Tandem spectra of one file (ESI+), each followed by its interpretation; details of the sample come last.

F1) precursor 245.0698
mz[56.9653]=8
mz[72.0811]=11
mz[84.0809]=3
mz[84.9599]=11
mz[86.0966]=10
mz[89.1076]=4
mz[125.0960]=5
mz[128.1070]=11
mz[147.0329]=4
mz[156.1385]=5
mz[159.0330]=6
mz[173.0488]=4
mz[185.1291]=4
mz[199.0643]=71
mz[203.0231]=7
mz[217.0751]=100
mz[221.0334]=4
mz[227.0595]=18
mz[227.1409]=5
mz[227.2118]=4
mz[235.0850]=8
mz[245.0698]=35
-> Reads as metal adduct ion. Estimated probability 0.62. Eluted at 49 s.

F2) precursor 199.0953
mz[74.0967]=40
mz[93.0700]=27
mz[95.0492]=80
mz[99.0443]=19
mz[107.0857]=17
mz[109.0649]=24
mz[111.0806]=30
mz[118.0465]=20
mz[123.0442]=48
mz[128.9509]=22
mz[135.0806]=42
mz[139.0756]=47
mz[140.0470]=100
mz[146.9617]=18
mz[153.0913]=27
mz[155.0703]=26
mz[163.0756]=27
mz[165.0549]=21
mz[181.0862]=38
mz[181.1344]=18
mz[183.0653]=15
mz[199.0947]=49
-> Tentative composition C10H15O4+. This scan alone may not settle the call. Estimated probability 0.81. Eluted at 49 s.
Peak formulas, by exact mass: m/z 93.0700 C7H9+; m/z 95.0492 C6H7O+; m/z 99.0443 C5H7O2+; m/z 107.0857 C8H11+ loss of C2H4O4; m/z 109.0649 C7H9O+ loss of C3H6O3; m/z 111.0806 C7H11O+ loss of C3H4O3; m/z 123.0442 C7H7O2+ loss of C3H8O2; m/z 135.0806 C9H11O+ loss of CH2O2 + H2O; m/z 139.0756 C8H11O2+ loss of C2H4O2; m/z 140.0470 C7H8O3+•; m/z 153.0913 C9H13O2+ loss of CH2O2; m/z 155.0703 C8H11O3+ loss of C2H4O; m/z 163.0756 C10H11O2+ loss of 2 H2O; m/z 165.0549 C9H9O3+ loss of CH6O; m/z 181.0862 C10H13O3+ loss of H2O; m/z 183.0653 C9H11O4+ loss of CH4; m/z 199.0947 C10H15O4+ (precursor)

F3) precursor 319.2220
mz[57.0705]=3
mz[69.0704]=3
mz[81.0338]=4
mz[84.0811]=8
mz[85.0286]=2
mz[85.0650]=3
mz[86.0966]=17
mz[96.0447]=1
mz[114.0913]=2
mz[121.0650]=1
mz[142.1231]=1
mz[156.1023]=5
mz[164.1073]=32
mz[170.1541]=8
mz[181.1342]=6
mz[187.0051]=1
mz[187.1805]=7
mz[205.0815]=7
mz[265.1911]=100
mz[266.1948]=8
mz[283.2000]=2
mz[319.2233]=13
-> Ranked ion formulas (unconfirmed): C15H31N2O5+ 0.90. The first would be C15H30N2O5 as [M+H]+. Assuming C15H31N2O5+: assigned ions: 265.1911 C15H25N2O2+, 205.0815 C7H13N2O5+, 187.1805 C10H23N2O+, 170.1541 C10H20NO+, 164.1073 C10H14NO+, 156.1023 C8H14NO2+, 86.0966 C5H12N+, 84.0811 C5H10N+. Precursor loses 3 H2O to 265.1911. Eluted at 50 s.

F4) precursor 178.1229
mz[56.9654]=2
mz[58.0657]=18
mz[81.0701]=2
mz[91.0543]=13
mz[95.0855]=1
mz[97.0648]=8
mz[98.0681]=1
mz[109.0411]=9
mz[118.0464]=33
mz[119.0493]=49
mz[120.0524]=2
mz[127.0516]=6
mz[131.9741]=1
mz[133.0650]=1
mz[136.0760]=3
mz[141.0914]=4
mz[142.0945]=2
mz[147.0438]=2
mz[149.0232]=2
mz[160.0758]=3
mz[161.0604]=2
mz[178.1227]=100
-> Ion C11H16NO+, likely [M+H]+ of C11H15NO; structure open. Estimated probability 0.87. Eluted at 52 s.
Peak formulas, by exact mass: m/z 58.0657 C3H8N+; m/z 91.0543 C7H7+ loss of C4H9NO; m/z 97.0648 C6H9O+ loss of C5H7N; m/z 119.0493 C8H7O+ loss of C3H9N; m/z 136.0760 C8H10NO+ loss of C3H6; m/z 178.1227 C11H16NO+ (precursor)

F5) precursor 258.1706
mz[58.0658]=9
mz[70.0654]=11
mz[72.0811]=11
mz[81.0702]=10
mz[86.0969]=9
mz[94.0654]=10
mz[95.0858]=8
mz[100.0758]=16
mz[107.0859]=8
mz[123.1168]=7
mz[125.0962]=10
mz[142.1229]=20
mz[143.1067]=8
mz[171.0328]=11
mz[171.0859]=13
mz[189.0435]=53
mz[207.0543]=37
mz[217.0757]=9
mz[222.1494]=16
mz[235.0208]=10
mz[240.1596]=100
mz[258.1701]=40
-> Tentative composition C13H24NO4+. Possibly formed in the source. Estimated probability 0.88. Eluted at 53 s.
Peak formulas, by exact mass: m/z 58.0658 C3H8N+; m/z 70.0654 C4H8N+; m/z 72.0811 C4H10N+; m/z 81.0702 C6H9+; m/z 86.0969 C5H12N+; m/z 94.0654 C6H8N+; m/z 95.0858 C7H11+; m/z 100.0758 C5H10NO+; m/z 107.0859 C8H11+; m/z 123.1168 C9H15+; m/z 142.1229 C8H16NO+; m/z 143.1067 C8H15O2+; m/z 222.1494 C13H20NO2+ loss of 2 H2O; m/z 240.1596 C13H22NO3+ loss of H2O; m/z 258.1701 C13H24NO4+ (precursor)

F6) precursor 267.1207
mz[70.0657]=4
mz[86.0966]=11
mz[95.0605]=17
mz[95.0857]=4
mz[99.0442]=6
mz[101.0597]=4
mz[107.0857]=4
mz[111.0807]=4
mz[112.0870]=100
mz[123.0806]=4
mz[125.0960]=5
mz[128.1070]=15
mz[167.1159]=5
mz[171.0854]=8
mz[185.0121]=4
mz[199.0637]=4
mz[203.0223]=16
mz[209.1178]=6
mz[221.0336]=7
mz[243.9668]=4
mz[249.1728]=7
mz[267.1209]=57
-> Small ions: 95.0605 C5H7N2+, 86.0966 C5H12N+. Eluted at 54 s.

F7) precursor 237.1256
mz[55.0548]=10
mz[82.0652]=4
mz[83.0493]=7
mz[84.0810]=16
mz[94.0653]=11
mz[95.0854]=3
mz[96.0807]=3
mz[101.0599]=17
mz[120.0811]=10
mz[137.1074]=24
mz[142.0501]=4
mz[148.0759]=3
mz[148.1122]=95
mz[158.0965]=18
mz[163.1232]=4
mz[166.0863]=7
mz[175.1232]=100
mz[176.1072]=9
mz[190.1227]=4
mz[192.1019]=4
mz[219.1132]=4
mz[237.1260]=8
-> Small ions: 158.0965 C11H12N+, 120.0811 C8H10N+, 84.0810 C5H10N+, 55.0548 C4H7+. Possible markers: 84.0810 (lysine or pipecolate immonium). Eluted at 54 s.

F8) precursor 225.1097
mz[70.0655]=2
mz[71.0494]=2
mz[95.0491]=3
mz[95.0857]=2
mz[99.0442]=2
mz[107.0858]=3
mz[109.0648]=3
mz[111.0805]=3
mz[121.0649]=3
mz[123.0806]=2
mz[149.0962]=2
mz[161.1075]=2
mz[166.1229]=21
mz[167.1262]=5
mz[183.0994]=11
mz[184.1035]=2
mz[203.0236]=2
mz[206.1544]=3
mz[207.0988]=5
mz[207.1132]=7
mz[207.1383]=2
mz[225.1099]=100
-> Tentative composition C10H18NaO4+. Eluted at 59 s.

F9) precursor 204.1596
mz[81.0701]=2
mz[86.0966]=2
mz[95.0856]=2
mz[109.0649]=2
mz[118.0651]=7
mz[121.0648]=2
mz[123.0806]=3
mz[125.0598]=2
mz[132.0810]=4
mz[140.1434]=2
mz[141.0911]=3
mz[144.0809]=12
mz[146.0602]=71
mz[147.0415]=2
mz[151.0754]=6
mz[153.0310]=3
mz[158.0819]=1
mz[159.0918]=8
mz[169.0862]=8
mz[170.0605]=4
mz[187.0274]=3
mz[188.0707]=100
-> Tentative composition C10H22NO3+. This scan alone may not settle the call. Some main peaks are unassigned, so the spectrum may be mixed. Eluted at 63 s.

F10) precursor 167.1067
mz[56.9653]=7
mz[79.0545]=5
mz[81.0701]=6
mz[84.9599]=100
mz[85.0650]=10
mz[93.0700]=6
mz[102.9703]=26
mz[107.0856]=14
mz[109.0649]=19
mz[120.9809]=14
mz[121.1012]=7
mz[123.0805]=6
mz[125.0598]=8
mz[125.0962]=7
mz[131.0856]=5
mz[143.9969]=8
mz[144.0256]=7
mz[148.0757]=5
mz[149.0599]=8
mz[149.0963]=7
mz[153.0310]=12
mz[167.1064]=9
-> Ion C10H15O2+, likely [M+H]+ of C10H14O2; structure open. Some main peaks are unassigned, so the spectrum may be mixed. Eluted at 63 s.

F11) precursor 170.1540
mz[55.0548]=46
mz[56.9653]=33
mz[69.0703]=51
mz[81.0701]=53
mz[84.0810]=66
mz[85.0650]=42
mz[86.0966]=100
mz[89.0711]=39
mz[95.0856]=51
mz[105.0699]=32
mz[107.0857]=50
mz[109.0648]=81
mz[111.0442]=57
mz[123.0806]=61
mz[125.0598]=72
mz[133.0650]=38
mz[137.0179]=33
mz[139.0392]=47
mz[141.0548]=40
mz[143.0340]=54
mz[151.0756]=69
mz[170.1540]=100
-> Ion formula C10H20NO+; adduct and structure open. This scan alone may not settle the call. Eluted at 63 s.

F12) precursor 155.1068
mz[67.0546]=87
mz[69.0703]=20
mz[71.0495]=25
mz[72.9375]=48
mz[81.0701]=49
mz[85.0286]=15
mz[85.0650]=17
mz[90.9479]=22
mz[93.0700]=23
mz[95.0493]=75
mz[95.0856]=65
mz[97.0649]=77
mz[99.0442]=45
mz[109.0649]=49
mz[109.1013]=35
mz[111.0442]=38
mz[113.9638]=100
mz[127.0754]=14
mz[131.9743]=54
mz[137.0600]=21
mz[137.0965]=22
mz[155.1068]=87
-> Ion C9H15O2+, likely [M+H]+ of C9H14O2; structure open. Estimated probability 0.90. Eluted at 69 s.
Peak formulas, by exact mass: m/z 67.0546 C5H7+ loss of C4H8O2; m/z 69.0703 C5H9+ loss of C4H6O2; m/z 71.0495 C4H7O+ loss of C5H8O; m/z 81.0701 C6H9+ loss of C3H6O2; m/z 85.0286 C4H5O2+ loss of C5H10; m/z 85.0650 C5H9O+ loss of C4H6O; m/z 93.0700 C7H9+ loss of C2H6O2; m/z 95.0493 C6H7O+ loss of C3H8O; m/z 95.0856 C7H11+ loss of C2H4O2; m/z 97.0649 C6H9O+ loss of C3H6O; m/z 99.0442 C5H7O2+ loss of C4H8; m/z 109.0649 C7H9O+ loss of C2H6O; m/z 109.1013 C8H13+ loss of CH2O2; m/z 111.0442 C6H7O2+ loss of C3H8; m/z 127.0754 C7H11O2+ loss of C2H4; m/z 137.0965 C9H13O+ loss of H2O; m/z 155.1068 C9H15O2+ (precursor)

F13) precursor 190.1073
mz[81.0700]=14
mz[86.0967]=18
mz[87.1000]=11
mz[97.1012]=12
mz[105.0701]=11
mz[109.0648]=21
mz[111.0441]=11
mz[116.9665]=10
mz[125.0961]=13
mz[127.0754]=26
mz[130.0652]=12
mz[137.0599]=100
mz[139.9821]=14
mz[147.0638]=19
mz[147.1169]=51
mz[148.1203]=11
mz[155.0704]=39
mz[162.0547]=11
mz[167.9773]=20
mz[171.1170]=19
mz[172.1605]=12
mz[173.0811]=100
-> Ion C8H16NO4+, likely [M+NH4]+ of C8H12O4; structure open. Estimated probability 0.86. Eluted at 69 s.
Peak formulas, by exact mass: m/z 81.0700 C6H9+; m/z 97.1012 C7H13+ loss of CH3NO4; m/z 109.0648 C7H9O+ loss of CH7NO3; m/z 111.0441 C6H7O2+ loss of C2H9NO2; m/z 127.0754 C7H11O2+ loss of CH5NO2; m/z 137.0599 C8H9O2+ loss of 2 H2O + NH3; m/z 155.0704 C8H11O3+ loss of H2O + NH3; m/z 173.0811 C8H13O4+ loss of NH3

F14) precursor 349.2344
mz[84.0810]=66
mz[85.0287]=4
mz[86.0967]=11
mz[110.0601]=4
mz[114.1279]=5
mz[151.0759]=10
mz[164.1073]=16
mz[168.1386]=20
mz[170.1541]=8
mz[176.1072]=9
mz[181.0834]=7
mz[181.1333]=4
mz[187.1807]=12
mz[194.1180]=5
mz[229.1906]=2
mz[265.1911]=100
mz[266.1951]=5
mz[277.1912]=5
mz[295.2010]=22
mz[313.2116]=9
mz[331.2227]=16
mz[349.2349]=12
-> Ion C16H33N2O6+, likely [M+H]+ of C16H32N2O6; structure open. Estimated probability 0.83. Eluted at 70 s.
Peak formulas, by exact mass: m/z 84.0810 C5H10N+; m/z 86.0967 C5H12N+; m/z 110.0601 C6H8NO+; m/z 114.1279 C7H16N+; m/z 151.0759 C9H11O2+; m/z 164.1073 C10H14NO+; m/z 168.1386 C10H18NO+; m/z 170.1541 C10H20NO+; m/z 176.1072 C11H14NO+; m/z 187.1807 C10H23N2O+; m/z 265.1911 C15H25N2O2+ loss of CH8O4; m/z 277.1912 C16H25N2O2+ loss of H8O4; m/z 295.2010 C16H27N2O3+ loss of 3 H2O; m/z 313.2116 C16H29N2O4+ loss of 2 H2O; m/z 331.2227 C16H31N2O5+ loss of H2O; m/z 349.2349 C16H33N2O6+ (precursor)

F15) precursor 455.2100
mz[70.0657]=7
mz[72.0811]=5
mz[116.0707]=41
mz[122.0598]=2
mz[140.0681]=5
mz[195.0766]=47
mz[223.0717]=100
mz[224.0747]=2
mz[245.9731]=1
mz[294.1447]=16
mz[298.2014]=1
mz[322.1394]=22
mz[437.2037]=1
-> Small ions: 116.0707 C5H10NO2+, 70.0657 C4H8N+. Eluted at 70 s.

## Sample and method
Organism: Homo sapiens
Instrument: Q Exactive
Sample metadata: method: C18 positive ESI, Q Exactive; extract: ethanol-water (9:1); material: feces; clinical group: healthy
Data set: Amerindians UrbanizationGradient
Keywords: feces, urine, skin, urban
